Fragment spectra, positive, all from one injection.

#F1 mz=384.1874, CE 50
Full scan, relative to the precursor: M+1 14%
1) 306.0637; 3
2) 201.1234; 5 <C9H17N2O3+ loss of C7H9N3O3>
3) 156.0766; 56 <C6H10N3O2+>
4) 111.0750; 3
5) 110.0712; 100 <C5H8N3+>
6) 95.0604; 9 <C5H7N2+>
7) 86.0962; 27 <C5H12N+>
8) 83.0606; 4 <C4H7N2+>
-> Tentatively CC(C)CC(NC(=O)C(N)Cc1cnc[nH]1)C(=O)NC(CC(=O)O)C(=O)O or a related isomer (C16H25N5O6, [M+H]+). tR 632 s.
Ranked candidates for C16H25N5O6 [M+H]+: CC(C)CC(NC(=O)C(N)Cc1cnc[nH]1)C(=O)NC(CC(=O)O)C(=O)O (11%) | CCC(C)C(NC(=O)C(N)Cc1cnc[nH]1)C(=O)NC(CC(=O)O)C(=O)O (6%) | something else (83%)

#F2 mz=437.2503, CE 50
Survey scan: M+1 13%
1) 437.2505; 21 <precursor>
2) 420.2314; 5
3) 263.1390; 6 <C14H19N2O3+ loss of C6H14N4O2>
4) 257.1602; 5 <C11H21N4O3+ loss of C9H12N2O2>
5) 235.1444; 21 <C13H19N2O2+>
6) 175.1182; 24 <C6H15N4O2+>
7) 158.9208; 4
8) 158.0928; 12 <C6H12N3O2+>
9) 142.0983; 7
10) 136.0755; 100 <C8H10NO+>
11) 119.0493; 17 <C8H7O+>
12) 116.0709; 9 <C5H10NO2+>
13) 115.0862; 6 <C5H11N2O+>
14) 112.0869; 4 <C5H10N3+>
15) 91.0541; 14 <C7H7+>
16) 72.0806; 58 <C4H10N+>
17) 70.0650; 43 <C4H8N+>
18) 60.0555; 11
-> Tentatively Tyr-Val-Arg, CC(C)C(NC(=O)C(N)Cc1ccc(O)cc1)C(=O)NC(CCCN=C(N)N)C(=O)O or a related isomer (C20H32N6O5, [M+H]+). tR 632 s.
Ranked candidates for C20H32N6O5 [M+H]+: Tyr-Val-Arg, CC(C)C(NC(=O)C(N)Cc1ccc(O)cc1)C(=O)NC(CCCN=C(N)N)C(=O)O (24%) | something else (76%)

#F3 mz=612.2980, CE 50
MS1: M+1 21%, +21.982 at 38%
1) 530.1963; 8
2) 286.1392; 24 <C12H20N3O5+>
3) 189.0862; 23 <C7H13N2O4+>
4) 171.0766; 13 <C7H11N2O3+>
5) 162.1560; 8
6) 143.0824; 13 <C6H11N2O2+>
7) 127.0869; 19 <C6H11N2O+>
8) 91.8574; 7
9) 86.0601; 26 <C4H8NO+>
10) 70.0650; 100 <C4H8N+>
-> Best ion formula, uncertain: C26H42N7O10+. tR 634 s.

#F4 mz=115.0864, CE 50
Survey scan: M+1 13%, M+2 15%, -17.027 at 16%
1) 115.0869; 8 <precursor>
2) 77.9208; 3
3) 70.0650; 100 <C4H8N+ loss of CH3NO>
-> Composition C5H11N2O+; not identified further. This scan alone may not settle the call. tR 633 s.
Ranked candidates: Ornithine, NCCCC(N)C(=O)O as [M+H-H2O]+ (30%) | prolinamide, NC(=O)C1CCCN1 as [M+H]+ (6%) | something else (64%)

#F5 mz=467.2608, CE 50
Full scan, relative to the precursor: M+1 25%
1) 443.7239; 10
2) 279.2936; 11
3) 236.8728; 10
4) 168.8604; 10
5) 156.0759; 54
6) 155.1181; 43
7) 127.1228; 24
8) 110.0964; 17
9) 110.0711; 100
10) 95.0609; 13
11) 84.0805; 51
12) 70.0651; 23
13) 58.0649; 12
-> By mass alone: 155.1181 C8H15N2O+, 127.1228 C7H15N2+, 110.0964 C7H12N+, 110.0711 C5H8N3+, 84.0805 C5H10N+, 70.0651 C4H8N+, 58.0649 C3H8N+. Commonly read as 110.0711 (histidine immonium), 84.0805 (lysine or pipecolate immonium), 70.0651 (proline immonium), though other structures fit. tR 633 s.

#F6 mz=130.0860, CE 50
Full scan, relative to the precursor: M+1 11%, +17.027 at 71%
1) 130.0863; 23 <precursor>
2) 84.0806; 100 <C5H10N+ loss of CH2O2>
3) 84.0443; 57 <C4H6NO+ loss of C2H6O>
4) 57.8882; 4
5) 56.0496; 9 <C3H6N+ loss of C3H6O2>
6) 54.0238; 4
-> [M+H]+ of C6H11NO2; best candidate, uncertain: Pipecolic acid, O=C(O)C1CCCCN1. Class: Carboxylic acids and derivatives. tR 632 s.
Ranked candidates for C6H11NO2 [M+H]+: Pipecolic acid, O=C(O)C1CCCCN1 (70%) | something else (30%)

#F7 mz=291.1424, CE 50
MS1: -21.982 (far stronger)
1) 247.1071; 7
2) 188.9330; 4
3) 182.0809; 22 <C9H12NO3+ loss of C3H8N3Na>
4) 165.0545; 33 <C9H9O3+ loss of C3H11N4Na>
5) 147.0444; 8 <C9H7O2+ loss of C3H13N4NaO>
6) 136.0755; 100 <C8H10NO+ loss of C4H10N3NaO2>
7) 123.0436; 19 <C7H7O2+ loss of C5H13N4NaO>
8) 123.0342; 4
9) 119.0491; 16 <C8H7O+ loss of C4H13N4NaO2>
10) 91.0544; 18 <C7H7+>
11) 84.0443; 74 <C4H6NO+>
12) 79.9098; 4
13) 56.0495; 5 <C3H6N+>
-> C12H20N4NaO3+; most likely C12H20N4O3 as [M+Na]+. No structure assigned. This scan alone may not settle the call. tR 631 s.
Ranked candidates for C12H20N4O3 [M+Na]+: Histidinyl-Leucine, CC(C)CC(NC(=O)C(N)Cc1c[nH]cn1)C(=O)O (8%) | Histidinyl-Isoleucine, CCC(C)C(NC(=O)C(N)Cc1c[nH]cn1)C(=O)O (4%) | something else (88%)

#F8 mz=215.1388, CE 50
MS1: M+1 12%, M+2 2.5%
1) 215.1402; 2 <precursor>
2) 72.0807; 4 <C4H10N+ loss of C6H9NO3>
3) 70.0650; 100 <C4H8N+ loss of C6H11NO3>
-> [M+H]+ of C10H18N2O3; probably H-Pro-Val-OH, CC(C)C(NC(=O)C1CCCN1)C(=O)O or a near isomer. tR 634 s.
Ranked candidates for C10H18N2O3 [M+H]+: H-Pro-Val-OH, CC(C)C(NC(=O)C1CCCN1)C(=O)O (78%) | something else (22%)

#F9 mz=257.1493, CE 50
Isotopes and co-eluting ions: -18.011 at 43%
1) 123.0937; 8
2) 98.0964; 100 <C6H12N+ loss of C6H9NO4>
3) 98.0602; 29 <C5H8NO+ loss of C7H13NO3>
4) 84.0806; 13 <C5H10N+ loss of C7H11NO4>
5) 70.0651; 34 <C4H8N+ loss of C8H13NO4>
-> C12H21N2O4+; most likely C12H20N2O4 as [M+H]+. No structure assigned. tR 632 s.
Ranked candidates for C12H20N2O4 [M+H]+: CCC(C)C(NC(=O)CN1CCCC1=O)C(=O)O (10%) | CC(C)CC(NC(=O)C1CCCN1C=O)C(=O)O (in silico) (6%) | CCC(C)C(NC(=O)C1CCCN1C=O)C(=O)O (in silico) (5%) | CC(C)CC(NC(=O)CN1CCCC1=O)C(=O)O (3%) | something else (76%)

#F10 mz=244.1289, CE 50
1) 209.0922; 11 <C10H13N2O3+ loss of H2O + NH3>
2) 192.0349; 8
3) 173.1283; 14 <C8H17N2O2+ loss of C2HNO2>
4) 153.8392; 7
5) 139.0870; 12 <C7H11N2O+ loss of C3H7NO3>
6) 130.0864; 10 <C6H12NO2+ loss of C4H6N2O2>
7) 115.0862; 20 <C5H11N2O+ loss of C5H7NO3>
8) 110.0961; 10 <C7H12N+ loss of C3H6N2O4>
9) 84.0805; 67 <C5H10N+ loss of C5H8N2O4>
10) 84.0442; 14 <C4H6NO+ loss of C6H12N2O3>
11) 70.0650; 100 <C4H8N+ loss of C6H10N2O4>
-> C10H18N3O4+; most likely C10H17N3O4 as [M+H]+. No structure assigned. Class: Carboxylic acids and derivatives. The spectrum may be mixed. tR 633 s.
Ranked candidates for C10H17N3O4 [M+H]+: Prolyl-Gamma-glutamate, NC(CCC(=O)NC(=O)C1CCCN1)C(=O)O (23%) | Pro-Gln, NC(=O)CCC(NC(=O)C1CCCN1)C(=O)O (7%) | something else (70%)

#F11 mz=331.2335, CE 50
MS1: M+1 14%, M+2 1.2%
1) 197.1649; 7 <C11H21N2O+ loss of C4H10N2O3>
2) 152.1431; 3
3) 129.1021; 42 <C6H13N2O+>
4) 101.1072; 3
5) 86.0963; 14 <C5H12N+>
6) 84.0806; 100 <C5H10N+>
7) 56.0494; 3
-> Tentatively Lys-Ala-Leu, CC(C)CC(NC(=O)C(C)NC(=O)C(N)CCCCN)C(=O)O or a related isomer (C15H30N4O4, [M+H]+). tR 632 s.
Ranked candidates for C15H30N4O4 [M+H]+: Lys-Ala-Ile, CCC(C)C(NC(=O)C(C)NC(=O)C(N)CCCCN)C(=O)O (30%) | Lys-Ala-Leu, CC(C)CC(NC(=O)C(C)NC(=O)C(N)CCCCN)C(=O)O (12%) | Lys-Ile-Ala, CCC(C)C(NC(=O)C(N)CCCCN)C(=O)NC(C)C(=O)O (5%) | something else (53%)

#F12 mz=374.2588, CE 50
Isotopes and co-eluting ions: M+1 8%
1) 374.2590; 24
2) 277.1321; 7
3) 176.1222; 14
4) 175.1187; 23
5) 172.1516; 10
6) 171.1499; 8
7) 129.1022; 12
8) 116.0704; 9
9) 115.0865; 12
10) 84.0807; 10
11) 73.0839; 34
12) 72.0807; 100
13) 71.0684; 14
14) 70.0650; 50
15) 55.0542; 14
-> Tentatively Val-Val-Arg, CC(C)C(N)C(=O)NC(C(=O)NC(CCCN=C(N)N)C(=O)O)C(C)C or a related isomer (C16H32N6O4, [M+H]+). The selected precursor is its M+1 isotope peak. tR 634 s.

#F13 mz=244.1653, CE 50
1) 209.0919; 11
2) 152.9230; 9
3) 115.0866; 15 <C5H11N2O+ loss of C6H11NO2>
4) 110.1120; 10
5) 84.0808; 52 <C5H10N+ loss of C6H12N2O3>
6) 84.0445; 19 <C4H6NO+ loss of C7H16N2O2>
7) 70.0650; 100 <C4H8N+ loss of C7H14N2O3>
-> Best ion formula, uncertain: C11H22N3O3+. Possibly formed in the source. The spectrum may be mixed. tR 634 s.

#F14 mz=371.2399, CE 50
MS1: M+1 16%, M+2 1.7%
1) 371.2399; 15 <precursor>
2) 354.2131; 5 <C16H28N5O4+ loss of NH3>
3) 257.1614; 4
4) 197.1277; 5 <C10H17N2O2+ loss of C6H14N4O2>
5) 175.1188; 27 <C6H15N4O2+ loss of C10H16N2O2>
6) 169.1332; 15 <C9H17N2O+>
7) 158.0928; 5 <C6H12N3O2+>
8) 142.0973; 4
9) 130.0976; 4 <C5H12N3O+>
10) 116.0704; 7 <C5H10NO2+>
11) 115.0865; 3
12) 112.0873; 2
13) 72.0807; 13 <C4H10N+>
14) 70.0650; 100 <C4H8N+>
15) 60.0556; 8
-> Tentatively prolylvalylarginine, CC(C)C(NC(=O)C1CCCN1)C(=O)NC(CCCN=C(N)N)C(=O)O or a related isomer (C16H30N6O4, [M+H]+). tR 633 s.
Ranked candidates for C16H30N6O4 [M+H]+: prolylvalylarginine, CC(C)C(NC(=O)C1CCCN1)C(=O)NC(CCCN=C(N)N)C(=O)O (66%) | something else (34%)

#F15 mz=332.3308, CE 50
1) 332.3310; 17 <precursor>
2) 240.2684; 11 <C16H34N+ loss of C7H8>
3) 198.1680; 7
4) 153.1466; 2
5) 130.1062; 17
6) 129.1023; 28
7) 101.1075; 3
8) 91.0541; 56 <C7H7+>
9) 87.0997; 5
10) 86.0964; 12 <C5H12N+>
11) 85.0839; 45
12) 84.0807; 100 <C5H10N+>
13) 70.0653; 4 <C4H8N+>
14) 69.0700; 3
15) 58.0650; 23 <C3H8N+>
16) 56.0495; 3
-> [M]+ of C23H42N; probably Benzyl-dimethyl-tetradecylammonium, CCCCCCCCCCCCCC[N+](C)(C)Cc1ccccc1 or a near isomer. Class: Benzene and substituted derivatives. The spectrum may be mixed. tR 634 s.
Ranked candidates for C23H42N [M]+: Benzyl-dimethyl-tetradecylammonium, CCCCCCCCCCCCCC[N+](C)(C)Cc1ccccc1 (87%) | something else (13%)

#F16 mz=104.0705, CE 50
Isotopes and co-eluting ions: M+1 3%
1) 104.0704; 10 <precursor>
2) 74.0601; 7 <C3H8NO+ loss of CH2O>
3) 61.0105; 36
4) 58.0651; 7 <C3H8N+ loss of CH2O2>
5) 57.0336; 6 <C3H5O+ loss of CH5NO>
6) 56.0494; 100 <C3H6N+ loss of CH4O2>
-> C4H10NO2+; most likely C4H9NO2 as [M+H]+. No structure assigned. tR 633 s.
Ranked candidates for C4H9NO2 [M+H]+: (3-aminooxetan-3-yl)methanol, NC1(CO)COC1 (11%) | something else (89%)

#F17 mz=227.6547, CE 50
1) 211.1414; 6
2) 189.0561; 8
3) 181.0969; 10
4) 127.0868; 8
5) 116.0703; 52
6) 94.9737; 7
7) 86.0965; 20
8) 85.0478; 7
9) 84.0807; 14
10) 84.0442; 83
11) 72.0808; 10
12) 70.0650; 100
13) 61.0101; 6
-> No confident match or formula. tR 634 s.

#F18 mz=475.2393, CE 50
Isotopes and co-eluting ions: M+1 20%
1) 175.1197; 37 <C6H15N4O2+>
2) 86.0965; 100 <C5H12N+>
3) 84.0809; 23 <C5H10N+>
4) 70.0652; 78 <C4H8N+>
-> Composition C20H35N4O9+; not identified further. This scan alone may not settle the call. tR 632 s.

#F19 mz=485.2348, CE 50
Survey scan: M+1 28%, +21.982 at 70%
1) 322.7441; 12
2) 187.1078; 43 <C8H15N2O3+>
3) 127.0864; 12 <C6H11N2O+>
4) 110.0709; 13 <C5H8N3+>
5) 86.0601; 36 <C4H8NO+>
6) 84.0808; 17 <C5H10N+>
7) 70.0648; 100 <C4H8N+>
8) 59.0343; 12
-> C20H33N6O8+; most likely C20H32N6O8 as [M+H]+. No structure assigned. tR 634 s.

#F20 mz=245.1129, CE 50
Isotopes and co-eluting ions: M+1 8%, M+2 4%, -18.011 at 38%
1) 86.0963; 17 <C5H12N+ loss of C5H5NO5>
2) 70.0650; 100 <C4H8N+ loss of C6H9NO5>
-> Tentatively Prolylglutamic acid, O=C(O)CCC(NC(=O)C1CCCN1)C(=O)O or a related isomer (C10H16N2O5, [M+H]+). tR 635 s.
Ranked candidates for C10H16N2O5 [M+H]+: Prolylglutamic acid, O=C(O)CCC(NC(=O)C1CCCN1)C(=O)O (53%) | something else (47%)

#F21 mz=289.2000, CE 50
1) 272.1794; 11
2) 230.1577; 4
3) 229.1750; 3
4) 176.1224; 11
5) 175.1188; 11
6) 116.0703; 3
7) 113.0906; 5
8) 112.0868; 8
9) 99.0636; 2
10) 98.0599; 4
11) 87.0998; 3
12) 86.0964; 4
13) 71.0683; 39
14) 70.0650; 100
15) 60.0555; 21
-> By mass alone: 112.0868 C5H10N3+, 70.0650 C4H8N+. Commonly read as 70.0650 (proline immonium), though other structures fit. The spectrum may be mixed. tR 634 s.

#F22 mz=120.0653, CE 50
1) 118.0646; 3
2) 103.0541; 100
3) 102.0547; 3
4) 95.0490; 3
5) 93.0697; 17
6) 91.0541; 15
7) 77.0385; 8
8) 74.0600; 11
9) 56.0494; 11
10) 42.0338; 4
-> Composition C4H10NO3+; not identified further. The spectrum may be mixed. tR 635 s.

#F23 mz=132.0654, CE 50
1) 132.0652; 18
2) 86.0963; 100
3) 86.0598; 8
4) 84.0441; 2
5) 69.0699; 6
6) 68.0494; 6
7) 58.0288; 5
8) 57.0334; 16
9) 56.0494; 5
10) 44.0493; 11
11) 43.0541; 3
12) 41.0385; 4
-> Composition C5H10NO3+; not identified further. Some main peaks are unassigned, so the spectrum may be mixed. The spectrum may be mixed. tR 633 s.

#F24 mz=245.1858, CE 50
1) 86.0963; 13 <C5H12N+ loss of C7H13NO3>
2) 70.0650; 100 <C4H8N+ loss of C8H17NO3>
-> C12H25N2O3+; most likely C12H24N2O3 as [M+H]+. No structure assigned. The spectrum may be mixed. tR 634 s.
Ranked candidates for C12H24N2O3 [M+H]+: Leucylleucine, CC(C)CC(N)C(=O)NC(CC(C)C)C(=O)O (21%) | Ornithine-C7:0, CCCCCCC(=O)NC(CCCN)C(=O)O (4%) | H-Leu-Ile-OH, CCC(C)C(NC(=O)C(N)CC(C)C)C(=O)O (4%) | something else (71%)

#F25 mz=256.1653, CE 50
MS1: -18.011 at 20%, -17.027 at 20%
1) 213.0401; 12
2) 211.1442; 27 <C11H19N2O2+ loss of CH3NO>
3) 160.1052; 12
4) 110.0713; 17 <C5H8N3+ loss of C7H14O3>
5) 84.0805; 100 <C5H10N+ loss of C7H12N2O3>
6) 82.0650; 18 <C5H8N+ loss of C7H14N2O3>
7) 72.0810; 15 <C4H10N+ loss of C8H12N2O3>
8) 70.0651; 57 <C4H8N+ loss of C8H14N2O3>
-> Best ion formula, uncertain: C12H22N3O3+. This scan alone may not settle the call. tR 632 s.

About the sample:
Organism: Escherichia coli
Instrument: Thermo Orbitrap Exploris 240
Dose: 4x MIC
Strain: clinical isolate
Time: 4 h
Material: culture supernatant
Title: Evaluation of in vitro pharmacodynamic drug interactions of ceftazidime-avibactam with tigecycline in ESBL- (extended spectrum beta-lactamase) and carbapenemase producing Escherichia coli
